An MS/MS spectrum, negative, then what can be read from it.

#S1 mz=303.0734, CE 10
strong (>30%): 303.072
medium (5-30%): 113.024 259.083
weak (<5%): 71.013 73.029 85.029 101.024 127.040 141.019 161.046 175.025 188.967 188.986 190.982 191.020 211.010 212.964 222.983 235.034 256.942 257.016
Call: Precursor loses CO2 to 259.083, C6H8O6 to 127.040. Formula candidates: C12H15O9- (74% of fragment height). The first would be C12H16O9 as [M-H]-. Assuming C12H15O9-: main product ions: 259.083 C11H15O7-, 211.010 C5H7O9-, 191.020 C6H7O7-, 190.982 C5H3O8-, 175.025 C6H7O6-, 161.046 C6H9O5-, 141.019 C6H5O4-, 127.040 C6H7O3-, 113.024 C5H5O3-, 101.024 C4H5O3-, 85.029 C4H5O2-, 71.013 C3H3O2-. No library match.

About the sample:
Species named by the depositors: Homo sapiens
Title: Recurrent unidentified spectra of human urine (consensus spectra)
